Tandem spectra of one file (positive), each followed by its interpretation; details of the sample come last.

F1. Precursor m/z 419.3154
57.070 <1000>(C4H9+)  55.054 <988>(C4H7+)
71.085 <865>(C5H11+)  122.032 <472>
254.190 <373>  171.136 <302>
65.037 <143>
Assignment: Tentatively Diisononyl phthalate, CC(C)CCCCCCOC(=O)c1ccccc1C(=O)OCCCCCCC(C)C or a related isomer (C26H42O4, [M+H]+). Estimated probability 0.56. Observed at 790 s.
Structure candidates for C26H42O4 [M+H]+, most likely first: Diisononyl phthalate, CC(C)CCCCCCOC(=O)c1ccccc1C(=O)OCCCCCCC(C)C: 0.56; Bis(3,5,5-trimethylhexyl) phthalate, CC(CCOC(=O)c1ccccc1C(=O)OCCC(C)CC(C)(C)C)CC(C)(C)C: 0.07; bis(3,3,5-trimethylhexyl) benzene-1,2-dicarboxylate, CC(C)CC(C)(C)CCOC(=O)c1ccccc1C(=O)OCCC(C)(C)CC(C)C: 0.07; none of these: 0.30

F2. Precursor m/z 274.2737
274.273 <1000>(C16H36NO2+ (precursor))  106.087 <895>(C4H12NO2+)
57.069 <604>(C4H9+)  130.971 <312>
55.054 <275>(C4H7+)
Assignment: Ion formula C16H36NO2+; adduct and structure open. Estimated probability 1.00. Observed at 792 s.
Structure candidates, most likely first: Methyl pentadecanoate, CCCCCCCCCCCCCCC(=O)OC as [M+NH4]+: 0.25; Lauryldiethanolamine, CCCCCCCCCCCCN(CCO)CCO as [M+H]+: 0.08; Dodecyl butyrate, CCCCCCCCCCCCOC(=O)CCC as [M+NH4]+: 0.07; none of these: 0.60

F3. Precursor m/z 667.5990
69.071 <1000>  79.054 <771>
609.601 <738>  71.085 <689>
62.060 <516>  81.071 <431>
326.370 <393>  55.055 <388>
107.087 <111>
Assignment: Fragments with one fitting formula: 79.054 C6H7+, 71.085 C5H11+, 69.071 C5H9+, 62.060 C2H8NO+, 55.055 C4H7+. No confident formula. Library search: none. Observed at 793 s.

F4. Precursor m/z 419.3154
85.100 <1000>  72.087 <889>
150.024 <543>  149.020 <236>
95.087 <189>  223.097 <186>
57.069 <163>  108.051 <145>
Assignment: Tentatively Diisononyl phthalate, CC(C)CCCCCCOC(=O)c1ccccc1C(=O)OCCCCCCC(C)C or a related isomer (C26H42O4, [M+H]+). Some main peaks are unassigned, so the spectrum may be mixed. Observed at 794 s.

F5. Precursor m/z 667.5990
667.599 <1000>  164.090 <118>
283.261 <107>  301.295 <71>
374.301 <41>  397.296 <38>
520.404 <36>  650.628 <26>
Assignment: Ion formula probably C43H80NaO3+. Another ion of the same compound would help confirm this. Observed at 795 s.

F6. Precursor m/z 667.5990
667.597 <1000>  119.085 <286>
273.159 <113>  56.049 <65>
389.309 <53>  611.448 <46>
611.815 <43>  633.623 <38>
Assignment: Ion formula probably C43H80NaO3+. Another ion of the same compound would help confirm this. Observed at 795 s.

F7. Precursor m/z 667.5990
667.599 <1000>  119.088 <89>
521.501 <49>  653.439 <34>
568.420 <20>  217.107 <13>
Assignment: Ion formula probably C43H80NaO3+. Another ion of the same compound would help confirm this. Observed at 796 s.

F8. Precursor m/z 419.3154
57.070 <1000>(C4H9+)  71.059 <351>
71.085 <232>(C5H11+)  135.132 <193>
149.021 <165>  169.102 <126>
93.061 <116>  274.199 <44>
Assignment: C26H43O4+; most likely C26H42O4 as [M+H]+. No structure assigned. Likely class: Benzene and substituted derivatives. This scan alone may not settle the call. Estimated probability 0.88. Observed at 796 s.
Structure candidates for C26H42O4 [M+H]+, most likely first: Bis(3,5,5-trimethylhexyl) phthalate, CC(CCOC(=O)c1ccccc1C(=O)OCCC(C)CC(C)(C)C)CC(C)(C)C: 0.12; Diisononyl phthalate, CC(C)CCCCCCOC(=O)c1ccccc1C(=O)OCCCCCCC(C)C: 0.11; CC(C)CCCCCCCOC(=O)c1ccccc1C(=O)OCCCCCC(C)C: 0.03; none of these: 0.74

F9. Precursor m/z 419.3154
121.028 <1000>(C7H5O2+)  108.081 <367>
65.039 <356>(C5H5+)  71.087 <270>
280.117 <199>  131.079 <167>
57.071 <119>(C4H9+)  403.318 <101>
122.035 <60>
Assignment: Tentatively Diisononyl phthalate, CC(C)CCCCCCOC(=O)c1ccccc1C(=O)OCCCCCCC(C)C or a related isomer (C26H42O4, [M+H]+). Likely class: Benzene and substituted derivatives. Estimated probability 0.56. Observed at 796 s.
Structure candidates for C26H42O4 [M+H]+, most likely first: Diisononyl phthalate, CC(C)CCCCCCOC(=O)c1ccccc1C(=O)OCCCCCCC(C)C: 0.56; bis(3,3,5-trimethylhexyl) benzene-1,2-dicarboxylate, CC(C)CC(C)(C)CCOC(=O)c1ccccc1C(=O)OCCC(C)(C)CC(C)C: 0.06; bis(3-ethylheptyl) benzene-1,2-dicarboxylate, CCCCC(CC)CCOC(=O)c1ccccc1C(=O)OCCC(CC)CCCC: 0.05; none of these: 0.33

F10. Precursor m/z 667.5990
667.601 <1000>(C43H80NaO3+ (precursor))  119.086 <168>(C9H11+)
271.048 <43>  311.294 <41>(C20H39O2+)
413.344 <24>  653.456 <15>
230.193 <13>  396.362 <8>
Assignment: Ion formula probably C43H80NaO3+. Another ion of the same compound would help confirm this. Estimated probability 0.77. Observed at 797 s.

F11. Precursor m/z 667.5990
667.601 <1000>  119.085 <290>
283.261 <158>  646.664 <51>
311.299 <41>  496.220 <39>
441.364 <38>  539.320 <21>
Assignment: Ion formula probably C43H80NaO3+. Another ion of the same compound would help confirm this. Observed at 797 s.

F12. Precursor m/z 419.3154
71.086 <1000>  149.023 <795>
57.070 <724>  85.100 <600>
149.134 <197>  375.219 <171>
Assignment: Tentative formulas, best first: C26H43O4+ 0.85. The first would be C26H42O4 as [M+H]+. If C26H43O4+: main product ions: 149.023 C8H5O3+, 85.100 C6H13+, 71.086 C5H11+, 57.070 C4H9+. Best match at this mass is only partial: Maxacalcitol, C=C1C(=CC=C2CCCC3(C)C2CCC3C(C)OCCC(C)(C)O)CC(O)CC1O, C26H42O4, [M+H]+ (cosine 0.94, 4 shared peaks). Observed at 797 s.

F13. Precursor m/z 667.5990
667.601 <1000>(C43H80NaO3+ (precursor))  283.262 <214>(C18H35O2+)
414.344 <140>  92.070 <118>
119.083 <117>  623.526 <77>
138.134 <51>  649.658 <38>
133.100 <38>  569.411 <25>
Assignment: Ion formula probably C43H80NaO3+. Another ion of the same compound would help confirm this. Estimated probability 0.77. Observed at 798 s.

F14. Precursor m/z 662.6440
95.085 <1000>(C7H11+)  85.101 <729>(C6H13+)
57.071 <564>(C4H9+)  83.086 <532>(C6H11+)
151.147 <485>(C11H19+)  551.325 <456>
319.296 <432>  139.146 <431>
277.286 <398>  607.389 <358>
81.069 <336>(C6H9+)  71.084 <279>
123.119 <256>  137.134 <225>
353.263 <178>  495.261 <173>
193.195 <161>(C14H25+)  175.136 <160>(C12H17N+•)
141.162 <158>  608.376 <157>
646.623 <84>  384.146 <68>
Assignment: Ion formula probably C43H84NO3+. This scan alone may not settle the call. Estimated probability 0.77. Observed at 799 s.

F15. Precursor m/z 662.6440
95.085 <1000>(C7H11+)  109.100 <747>
185.133 <379>(C14H17+)  57.069 <368>(C4H9+)
71.084 <250>  495.262 <201>
83.084 <172>  207.208 <153>
439.200 <147>  97.100 <138>(C7H13+)
81.068 <107>  606.453 <99>
569.321 <92>  125.130 <82>
Assignment: Ion formula probably C43H84NO3+. This scan alone may not settle the call. Estimated probability 0.77. Observed at 799 s.

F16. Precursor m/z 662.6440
95.085 <1000>(C7H11+)  57.070 <763>(C4H9+)
55.055 <487>(C4H7+)  69.071 <417>(C5H9+)
79.054 <377>(C6H7+)  97.100 <318>(C7H13+)
271.107 <276>  73.028 <261>(C3H5O2+)
109.099 <229>  118.961 <205>
133.101 <184>(C10H13+)  480.456 <178>
327.081 <168>  81.070 <94>(C6H9+)
419.273 <55>  437.227 <51>
495.267 <42>
Assignment: Ion formula probably C43H84NO3+. This scan alone may not settle the call. Estimated probability 0.77. Observed at 799 s.

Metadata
Sample origin: Tunicata
Acquired on: 6545 Q-TOF LC/MS
Preparation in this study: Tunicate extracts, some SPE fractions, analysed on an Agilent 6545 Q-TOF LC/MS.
Material: tunicate
Method: Agilent 6545 Q-TOF LC/MS
Study: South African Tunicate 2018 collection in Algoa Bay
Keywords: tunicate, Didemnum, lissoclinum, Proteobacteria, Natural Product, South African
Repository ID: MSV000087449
